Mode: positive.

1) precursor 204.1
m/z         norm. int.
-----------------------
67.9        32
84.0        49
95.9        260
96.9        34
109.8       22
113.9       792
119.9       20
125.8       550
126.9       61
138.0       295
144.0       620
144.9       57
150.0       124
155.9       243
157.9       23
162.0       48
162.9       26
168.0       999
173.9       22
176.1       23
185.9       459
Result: Tentative composition C8H14NO5+. This spectrum alone may not be enough to confirm it. It comes off at 79.3 min. Energy setting: 35.

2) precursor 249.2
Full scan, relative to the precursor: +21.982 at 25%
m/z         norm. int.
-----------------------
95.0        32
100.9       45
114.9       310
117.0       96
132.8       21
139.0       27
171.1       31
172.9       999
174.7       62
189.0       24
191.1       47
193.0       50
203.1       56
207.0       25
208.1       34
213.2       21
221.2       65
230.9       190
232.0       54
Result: Tentative composition C13H29O4+. This spectrum alone may not be enough to confirm it. It comes off at 79.5 min. Energy setting: 35.

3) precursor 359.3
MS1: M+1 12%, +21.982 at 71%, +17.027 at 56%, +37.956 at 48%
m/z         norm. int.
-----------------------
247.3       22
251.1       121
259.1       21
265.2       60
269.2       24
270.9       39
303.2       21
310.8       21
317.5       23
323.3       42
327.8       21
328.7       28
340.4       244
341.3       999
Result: Tentative composition C23H35O3+. This spectrum alone may not be enough to confirm it. It comes off at 80.1 min. Energy setting: 35.

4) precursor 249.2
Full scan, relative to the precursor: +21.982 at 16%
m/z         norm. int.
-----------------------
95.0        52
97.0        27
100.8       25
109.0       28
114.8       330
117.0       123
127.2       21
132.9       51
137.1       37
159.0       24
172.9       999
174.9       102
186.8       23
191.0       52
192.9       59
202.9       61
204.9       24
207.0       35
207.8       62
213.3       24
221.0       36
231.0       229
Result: Tentative composition C13H29O4+. This spectrum alone may not be enough to confirm it. It comes off at 80.5 min. Energy setting: 35.

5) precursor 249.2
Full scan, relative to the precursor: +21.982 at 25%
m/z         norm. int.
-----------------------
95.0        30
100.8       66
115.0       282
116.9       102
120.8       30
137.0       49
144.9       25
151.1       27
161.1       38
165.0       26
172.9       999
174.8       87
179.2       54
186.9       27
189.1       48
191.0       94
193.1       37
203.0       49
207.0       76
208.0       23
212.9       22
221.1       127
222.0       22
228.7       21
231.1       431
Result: Tentative composition C13H29O4+. This spectrum alone may not be enough to confirm it. It comes off at 81.5 min. Energy setting: 35.

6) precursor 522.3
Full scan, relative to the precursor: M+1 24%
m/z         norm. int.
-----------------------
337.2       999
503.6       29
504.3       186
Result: Tentative composition C24H45NO9P+. This spectrum alone may not be enough to confirm it. Estimated probability 0.79. It comes off at 84.5 min. Energy setting: 35.

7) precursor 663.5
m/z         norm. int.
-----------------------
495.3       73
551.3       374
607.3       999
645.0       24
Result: Tentative composition C42H64O4P+. This spectrum alone may not be enough to confirm it. It comes off at 84.6 min. Energy setting: 35.

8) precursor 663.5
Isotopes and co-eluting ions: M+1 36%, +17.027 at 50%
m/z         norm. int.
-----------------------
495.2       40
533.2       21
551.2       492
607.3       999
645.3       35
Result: Tentative composition C42H64O4P+. This spectrum alone may not be enough to confirm it. It comes off at 85.3 min. Energy setting: 35.

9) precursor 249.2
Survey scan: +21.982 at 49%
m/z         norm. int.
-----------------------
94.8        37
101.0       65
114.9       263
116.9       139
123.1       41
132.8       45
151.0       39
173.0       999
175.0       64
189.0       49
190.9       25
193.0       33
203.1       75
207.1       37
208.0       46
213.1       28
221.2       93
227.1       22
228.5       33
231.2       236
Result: Tentative composition C13H29O4+. This spectrum alone may not be enough to confirm it. It comes off at 85.7 min. Energy setting: 35.

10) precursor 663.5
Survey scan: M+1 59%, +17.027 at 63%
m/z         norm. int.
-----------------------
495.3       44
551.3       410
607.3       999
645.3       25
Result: Tentative composition C42H64O4P+. This spectrum alone may not be enough to confirm it. It comes off at 86.1 min. Energy setting: 35.

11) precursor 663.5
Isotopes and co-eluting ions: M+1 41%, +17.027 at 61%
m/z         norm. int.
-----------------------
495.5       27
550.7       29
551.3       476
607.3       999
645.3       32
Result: Tentative composition C42H64O4P+. This spectrum alone may not be enough to confirm it. It comes off at 86.6 min. Energy setting: 35.

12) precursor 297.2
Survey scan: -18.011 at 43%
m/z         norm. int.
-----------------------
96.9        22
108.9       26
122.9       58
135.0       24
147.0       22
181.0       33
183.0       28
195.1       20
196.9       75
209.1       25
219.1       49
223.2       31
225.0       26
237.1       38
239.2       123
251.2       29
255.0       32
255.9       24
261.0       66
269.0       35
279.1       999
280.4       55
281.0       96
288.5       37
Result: Tentative composition C18H33O3+. This spectrum alone may not be enough to confirm it. It comes off at 86.7 min. Energy setting: 35.

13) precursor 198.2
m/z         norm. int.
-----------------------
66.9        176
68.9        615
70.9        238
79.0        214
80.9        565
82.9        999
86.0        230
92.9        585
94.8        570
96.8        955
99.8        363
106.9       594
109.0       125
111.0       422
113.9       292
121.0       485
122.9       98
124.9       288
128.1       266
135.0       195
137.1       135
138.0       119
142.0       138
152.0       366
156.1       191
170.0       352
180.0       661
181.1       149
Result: Tentative composition C12H24NO+. This spectrum alone may not be enough to confirm it. It comes off at 86.8 min. Energy setting: 35.

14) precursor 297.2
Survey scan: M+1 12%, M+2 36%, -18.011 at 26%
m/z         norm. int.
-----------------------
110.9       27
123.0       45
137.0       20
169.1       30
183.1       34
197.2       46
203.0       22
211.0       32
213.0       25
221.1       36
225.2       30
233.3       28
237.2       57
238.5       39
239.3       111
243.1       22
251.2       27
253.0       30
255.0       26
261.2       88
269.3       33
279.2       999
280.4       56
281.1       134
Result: Tentative composition C18H33O3+. This spectrum alone may not be enough to confirm it. It comes off at 87.5 min. Energy setting: 35.

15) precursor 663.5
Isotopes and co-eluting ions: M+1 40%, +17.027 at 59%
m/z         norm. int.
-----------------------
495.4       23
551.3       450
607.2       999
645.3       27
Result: Tentative composition C42H64O4P+. This spectrum alone may not be enough to confirm it. It comes off at 88.1 min. Energy setting: 35.

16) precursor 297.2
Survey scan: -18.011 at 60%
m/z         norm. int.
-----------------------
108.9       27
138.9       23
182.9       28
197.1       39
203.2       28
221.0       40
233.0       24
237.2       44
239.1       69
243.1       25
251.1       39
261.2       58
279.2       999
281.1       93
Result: Tentative composition C18H33O3+. This spectrum alone may not be enough to confirm it. It comes off at 88.5 min. Energy setting: 35.

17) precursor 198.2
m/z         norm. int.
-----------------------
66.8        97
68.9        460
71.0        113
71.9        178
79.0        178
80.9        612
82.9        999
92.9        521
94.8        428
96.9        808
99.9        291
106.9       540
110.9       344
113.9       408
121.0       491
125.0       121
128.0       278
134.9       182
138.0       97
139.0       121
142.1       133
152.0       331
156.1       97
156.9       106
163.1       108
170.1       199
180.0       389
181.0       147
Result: Tentative composition C12H24NO+. This spectrum alone may not be enough to confirm it. It comes off at 89.4 min. Energy setting: 35.

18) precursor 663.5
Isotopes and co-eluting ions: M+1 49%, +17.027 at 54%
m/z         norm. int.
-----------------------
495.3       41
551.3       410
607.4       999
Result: Tentative composition C42H64O4P+. This spectrum alone may not be enough to confirm it. It comes off at 90.3 min. Energy setting: 35.

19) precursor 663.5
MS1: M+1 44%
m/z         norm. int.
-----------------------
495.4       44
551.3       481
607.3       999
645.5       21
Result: Tentative composition C42H64O4P+. This spectrum alone may not be enough to confirm it. It comes off at 90.8 min. Energy setting: 35.

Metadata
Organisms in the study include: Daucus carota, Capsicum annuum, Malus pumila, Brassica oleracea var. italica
MS platform: LTQ-FT (Thermo Fisher Scientific)
This injection: tissue: peeled bulb; organism: Allium cepa; isolate: KDRI2022_SE62_KP012
Data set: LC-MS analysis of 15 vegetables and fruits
